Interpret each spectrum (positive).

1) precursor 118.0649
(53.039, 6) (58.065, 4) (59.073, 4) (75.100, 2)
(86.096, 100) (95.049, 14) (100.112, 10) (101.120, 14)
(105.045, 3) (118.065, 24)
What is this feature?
The ion is C8H8N+. Much of the strong signal is not assigned to this ion. It comes off at 14.8 min.

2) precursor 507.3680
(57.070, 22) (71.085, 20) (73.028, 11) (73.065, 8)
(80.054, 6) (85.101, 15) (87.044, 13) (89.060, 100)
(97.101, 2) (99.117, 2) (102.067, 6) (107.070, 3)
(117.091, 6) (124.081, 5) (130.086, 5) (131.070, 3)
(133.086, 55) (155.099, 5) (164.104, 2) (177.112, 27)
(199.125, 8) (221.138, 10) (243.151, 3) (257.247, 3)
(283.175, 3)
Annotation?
Candidate ion formulas, none certain: C30H51O6+ (score 0.67, explains 81%). Assuming C30H51O6+: main product ions: 117.091 C6H13O2+, 87.044 C4H7O2+, 85.101 C6H13+, 73.065 C4H9O+, 73.028 C3H5O2+, 71.085 C5H11+, 57.070 C4H9+. It comes off at 14.9 min.

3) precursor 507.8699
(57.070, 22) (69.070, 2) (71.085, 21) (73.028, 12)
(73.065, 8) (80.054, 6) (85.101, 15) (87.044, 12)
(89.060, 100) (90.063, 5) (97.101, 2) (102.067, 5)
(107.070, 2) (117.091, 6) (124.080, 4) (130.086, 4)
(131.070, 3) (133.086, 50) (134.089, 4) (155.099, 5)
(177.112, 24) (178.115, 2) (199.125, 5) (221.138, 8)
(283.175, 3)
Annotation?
Fragments with one fitting formula: 133.086 C6H13O3+, 117.091 C6H13O2+, 89.060 C4H9O2+, 87.044 C4H7O2+, 85.101 C6H13+, 73.065 C4H9O+, 73.028 C3H5O2+, 71.085 C5H11+, 57.070 C4H9+. Commonly read as 133.086 (polyethylene glycol unit), 89.060 (polyethylene glycol unit), though other structures fit. It comes off at 14.9 min.

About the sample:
Sample origin: Komagataella phaffii
Mass spectrometer: Q Exactive HF
This injection: method: reverse phase, positive mode, DDA, Q Exactive HF
Data set: Komagataella phaffii metabolites RP ACN
MassIVE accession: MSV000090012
